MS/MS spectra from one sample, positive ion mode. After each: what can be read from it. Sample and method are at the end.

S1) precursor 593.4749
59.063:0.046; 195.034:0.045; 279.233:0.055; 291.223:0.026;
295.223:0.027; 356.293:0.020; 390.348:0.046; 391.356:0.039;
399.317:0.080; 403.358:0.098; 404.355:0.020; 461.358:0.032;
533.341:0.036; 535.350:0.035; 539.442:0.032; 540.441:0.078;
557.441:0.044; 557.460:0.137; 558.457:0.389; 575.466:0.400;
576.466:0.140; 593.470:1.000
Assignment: Precursor loses H2O to 575.466, 2 H2O to 557.460. Observed at 146 s.

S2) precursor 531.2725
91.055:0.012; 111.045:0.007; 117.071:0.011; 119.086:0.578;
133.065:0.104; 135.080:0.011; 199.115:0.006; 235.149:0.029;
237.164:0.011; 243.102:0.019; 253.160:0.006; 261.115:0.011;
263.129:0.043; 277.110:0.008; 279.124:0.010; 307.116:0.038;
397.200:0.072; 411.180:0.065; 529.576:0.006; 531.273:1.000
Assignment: Best ion formula, uncertain: C33H39O6+. Another ion of the same compound would help confirm this. Observed at 130 s.
Peak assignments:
531.273: C33H39O6+ precursor
411.180: C24H27O6+
397.200: C24H29O5+
263.129: C15H19O4+
235.149: C18H19+
133.065: C9H9O+
119.086: C9H11+

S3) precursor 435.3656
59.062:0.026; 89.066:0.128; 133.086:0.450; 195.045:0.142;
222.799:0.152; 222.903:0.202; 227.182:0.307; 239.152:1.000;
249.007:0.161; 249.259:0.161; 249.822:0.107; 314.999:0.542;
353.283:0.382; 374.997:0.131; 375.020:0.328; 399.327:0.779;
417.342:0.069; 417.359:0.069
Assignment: Best ion formula, uncertain: C24H51O6+. This scan alone may not settle the call. Observed at 158 s.

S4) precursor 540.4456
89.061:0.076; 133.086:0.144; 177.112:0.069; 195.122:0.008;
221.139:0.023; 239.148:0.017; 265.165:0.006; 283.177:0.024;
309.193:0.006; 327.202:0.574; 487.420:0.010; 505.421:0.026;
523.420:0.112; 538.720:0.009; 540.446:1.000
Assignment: Likely formula C28H58O8 ([M+NH4]+, ion C28H62NO8+). Observed at 150 s.
Candidates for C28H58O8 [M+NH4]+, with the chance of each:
CCCCCCCCCCCCCCOCCOCCOCCOCCOCCOCCOCCO: 26%
CCCCCCCCCCCCC(C)OCCOCCOCCOCCOCCOCCOCCO (in silico): 6%
something else: 68%
Peak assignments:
540.446: C28H62NO8+ precursor
523.420: C28H59O8+ (loss of NH3)
327.202: C14H31O8+
283.177: C12H27O7+

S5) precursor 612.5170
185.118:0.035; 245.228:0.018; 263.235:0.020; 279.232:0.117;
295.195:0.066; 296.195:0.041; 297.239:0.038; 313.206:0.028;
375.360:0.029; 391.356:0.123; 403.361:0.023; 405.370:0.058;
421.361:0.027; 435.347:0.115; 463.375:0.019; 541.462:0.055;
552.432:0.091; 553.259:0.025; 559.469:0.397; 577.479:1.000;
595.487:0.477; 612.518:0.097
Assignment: Best ion formula, uncertain: C36H70NO6+. Another ion of the same compound would help confirm this. Observed at 136 s.

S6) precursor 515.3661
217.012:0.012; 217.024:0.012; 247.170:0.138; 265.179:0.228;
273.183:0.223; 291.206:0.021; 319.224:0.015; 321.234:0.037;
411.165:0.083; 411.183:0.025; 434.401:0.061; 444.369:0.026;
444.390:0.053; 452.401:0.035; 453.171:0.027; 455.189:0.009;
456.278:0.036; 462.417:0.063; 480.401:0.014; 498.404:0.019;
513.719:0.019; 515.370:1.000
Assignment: Best ion formula, uncertain: C30H52NaO5+. This scan alone may not settle the call. Observed at 140 s.
Peak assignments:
515.370: C30H52NaO5+ precursor
319.224: C18H32NaO3+
273.183: C16H26NaO2+
247.170: C16H23O2+

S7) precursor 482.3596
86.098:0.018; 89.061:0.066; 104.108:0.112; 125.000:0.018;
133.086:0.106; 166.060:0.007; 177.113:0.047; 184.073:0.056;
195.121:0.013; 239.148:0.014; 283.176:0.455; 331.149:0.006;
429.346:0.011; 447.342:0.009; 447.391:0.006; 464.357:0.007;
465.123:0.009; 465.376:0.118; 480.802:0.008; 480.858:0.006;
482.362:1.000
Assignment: Best ion formula, uncertain: C24H53NO6P+. Observed at 123 s.

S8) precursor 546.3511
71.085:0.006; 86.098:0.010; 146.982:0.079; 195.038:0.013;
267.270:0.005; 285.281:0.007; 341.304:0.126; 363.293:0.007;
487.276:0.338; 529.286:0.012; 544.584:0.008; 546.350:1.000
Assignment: Probably LPC 18:0, C26H54NO7P, as [M+Na]+. Observed at 140 s.

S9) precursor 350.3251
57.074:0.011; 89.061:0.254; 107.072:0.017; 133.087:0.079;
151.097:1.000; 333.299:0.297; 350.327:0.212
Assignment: Tentatively 2-[2-(2-tridecoxyethoxy)ethoxy]ethanol, CCCCCCCCCCCCCOCCOCCOCCO or a related isomer (C19H40O4, [M+NH4]+). Likely class: Organooxygen compounds. Observed at 142 s.
Candidates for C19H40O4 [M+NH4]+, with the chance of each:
2-[2-(2-tridecoxyethoxy)ethoxy]ethanol, CCCCCCCCCCCCCOCCOCCOCCO: 51%
something else: 49%
Peak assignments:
350.327: C19H44NO4+ precursor
333.299: C19H41O4+ (loss of NH3)
151.097: C6H15O4+

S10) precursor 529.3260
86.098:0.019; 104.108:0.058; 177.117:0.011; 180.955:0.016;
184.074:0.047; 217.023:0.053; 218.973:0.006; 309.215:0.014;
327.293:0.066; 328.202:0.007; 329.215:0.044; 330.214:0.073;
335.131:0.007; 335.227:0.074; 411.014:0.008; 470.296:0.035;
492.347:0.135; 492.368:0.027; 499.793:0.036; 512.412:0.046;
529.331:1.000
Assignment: Low-mass fragments fit 104.108 C5H14NO+, 86.098 C5H12N+. Observed at 124 s.

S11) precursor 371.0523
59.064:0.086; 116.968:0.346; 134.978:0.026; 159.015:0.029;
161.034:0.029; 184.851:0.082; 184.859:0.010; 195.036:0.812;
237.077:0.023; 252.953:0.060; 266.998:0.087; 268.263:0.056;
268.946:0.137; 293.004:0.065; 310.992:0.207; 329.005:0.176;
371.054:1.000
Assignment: Likely metal adduct ion. This scan alone may not settle the call. Observed at 148 s.

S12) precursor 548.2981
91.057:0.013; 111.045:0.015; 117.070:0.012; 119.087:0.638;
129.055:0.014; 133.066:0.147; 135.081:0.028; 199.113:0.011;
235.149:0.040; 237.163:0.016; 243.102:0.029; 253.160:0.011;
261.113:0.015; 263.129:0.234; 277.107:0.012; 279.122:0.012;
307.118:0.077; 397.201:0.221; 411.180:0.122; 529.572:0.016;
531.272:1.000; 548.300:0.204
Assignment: Likely formula C33H38O6 ([M+NH4]+, ion C33H42NO6+). Observed at 136 s.
Peak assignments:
548.300: C33H42NO6+ precursor
411.180: C24H27O6+
397.201: C24H29O5+
307.118: C16H19O6+
263.129: C15H19O4+
235.149: C18H19+
133.066: C9H9O+
119.087: C9H11+

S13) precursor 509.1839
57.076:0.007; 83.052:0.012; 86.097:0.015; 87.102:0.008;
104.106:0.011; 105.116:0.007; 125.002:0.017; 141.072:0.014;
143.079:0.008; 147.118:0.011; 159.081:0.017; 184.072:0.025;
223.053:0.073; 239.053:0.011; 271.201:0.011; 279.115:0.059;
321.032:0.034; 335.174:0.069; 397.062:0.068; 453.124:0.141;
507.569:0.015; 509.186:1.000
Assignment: Precursor loses C4H8 to 453.124. Low-mass fragments fit 147.118 C11H15+, 104.106 C5H14NO+, 86.097 C5H12N+. Observed at 136 s.

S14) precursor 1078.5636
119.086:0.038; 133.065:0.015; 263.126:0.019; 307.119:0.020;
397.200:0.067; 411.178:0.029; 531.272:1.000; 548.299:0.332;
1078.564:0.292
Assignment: Best ion formula, uncertain: C66H80NO12+. Another ion of the same compound would help confirm this. Much of the strong signal is not assigned to this ion. Observed at 137 s.

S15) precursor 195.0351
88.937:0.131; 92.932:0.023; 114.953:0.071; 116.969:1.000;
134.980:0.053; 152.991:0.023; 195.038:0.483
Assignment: Likely inorganic or metal-containing ion. Observed at 147 s.

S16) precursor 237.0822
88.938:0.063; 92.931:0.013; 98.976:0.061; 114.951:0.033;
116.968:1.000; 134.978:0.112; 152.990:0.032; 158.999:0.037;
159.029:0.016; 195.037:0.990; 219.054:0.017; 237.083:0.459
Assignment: Probably not a sample metabolite as such: calcium adduct ion, CaC8H21O3S+. Observed at 148 s.

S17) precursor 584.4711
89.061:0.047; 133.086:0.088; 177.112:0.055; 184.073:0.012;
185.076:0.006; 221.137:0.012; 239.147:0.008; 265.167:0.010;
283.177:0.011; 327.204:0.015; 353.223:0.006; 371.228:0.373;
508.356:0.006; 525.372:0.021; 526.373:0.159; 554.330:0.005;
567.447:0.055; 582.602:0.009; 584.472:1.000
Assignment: Tentatively CCCCCCCCCCCCCCOCCOCCOCCOCCOCCOCCOCCOCCO or a related isomer (C30H62O9, [M+NH4]+). Likely class: Organooxygen compounds. Observed at 149 s.
Candidates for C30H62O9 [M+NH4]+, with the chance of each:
CCCCCCCCCCCCCCOCCOCCOCCOCCOCCOCCOCCOCCO: 39%
CCCCCCCCCCCCC(C)OCCOCCOCCOCCOCCOCCOCCOCCO (in silico): 5%
something else: 56%
Peak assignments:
584.472: C30H66NO9+ precursor
567.447: C30H63O9+ (loss of NH3)
371.228: C16H35O9+
177.112: C8H17O4+
133.086: C6H13O3+
89.061: C4H9O2+

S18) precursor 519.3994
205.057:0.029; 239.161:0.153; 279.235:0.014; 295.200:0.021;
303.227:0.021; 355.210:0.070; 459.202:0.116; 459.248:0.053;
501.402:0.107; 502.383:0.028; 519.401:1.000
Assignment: Best ion formula, uncertain: C30H56NaO5+. Another ion of the same compound would help confirm this. Observed at 143 s.

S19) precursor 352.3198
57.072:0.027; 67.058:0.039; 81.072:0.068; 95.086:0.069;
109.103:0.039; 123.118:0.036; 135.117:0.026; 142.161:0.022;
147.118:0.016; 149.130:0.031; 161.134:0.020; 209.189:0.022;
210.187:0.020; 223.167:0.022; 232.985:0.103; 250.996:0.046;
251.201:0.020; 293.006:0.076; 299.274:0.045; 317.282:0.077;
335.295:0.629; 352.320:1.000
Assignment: Best ion formula, uncertain: C22H42NO2+. This scan alone may not settle the call. Observed at 125 s.
Peak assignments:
352.320: C22H42NO2+ precursor
335.295: C22H39O2+ (loss of NH3)
299.274: C22H35+ (loss of 2 H2O + NH3)
135.117: C10H15+
95.086: C7H11+

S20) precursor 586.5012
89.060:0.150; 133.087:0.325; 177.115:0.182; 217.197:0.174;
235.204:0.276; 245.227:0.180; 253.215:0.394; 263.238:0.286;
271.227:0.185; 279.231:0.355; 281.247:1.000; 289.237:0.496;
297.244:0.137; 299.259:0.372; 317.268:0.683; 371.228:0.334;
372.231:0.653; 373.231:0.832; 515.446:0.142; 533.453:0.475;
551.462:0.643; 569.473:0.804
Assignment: Best ion formula, uncertain: C34H68NO6+. Observed at 146 s.
Peak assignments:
515.446: C34H59O3+ (loss of H9NO3)
317.268: C18H37O4+
299.259: C18H35O3+
297.244: C18H33O3+
289.237: C16H33O4+
281.247: C18H33O2+
279.231: C18H31O2+
271.227: C16H31O3+
263.238: C18H31O+
253.215: C16H29O2+
245.227: C18H29+
217.197: C16H25+
177.115: C11H15NO+•

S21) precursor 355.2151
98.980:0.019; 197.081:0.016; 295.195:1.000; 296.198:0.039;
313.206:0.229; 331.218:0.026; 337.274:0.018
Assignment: Ranked ion formulas (unconfirmed): C17H31N4O2S+ (score 0.08, explains 73%). Precursor loses C2H2O to 313.206, C2H4O2 to 295.195. Observed at 140 s.

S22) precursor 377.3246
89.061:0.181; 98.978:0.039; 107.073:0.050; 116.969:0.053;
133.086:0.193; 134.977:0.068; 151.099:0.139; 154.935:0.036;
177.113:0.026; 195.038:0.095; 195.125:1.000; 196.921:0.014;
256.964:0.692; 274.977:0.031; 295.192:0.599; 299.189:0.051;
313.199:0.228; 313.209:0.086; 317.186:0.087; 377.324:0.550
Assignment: Best ion formula, uncertain: C21H45O5+. Observed at 137 s.

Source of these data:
Source: Homo sapiens
Study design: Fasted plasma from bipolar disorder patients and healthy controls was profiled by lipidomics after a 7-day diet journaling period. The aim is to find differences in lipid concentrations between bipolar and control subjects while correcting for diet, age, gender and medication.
Sample metadata: material: fasted plasma; clinical group: bipolar disorder (type I); method: positive mode QTOF
Study: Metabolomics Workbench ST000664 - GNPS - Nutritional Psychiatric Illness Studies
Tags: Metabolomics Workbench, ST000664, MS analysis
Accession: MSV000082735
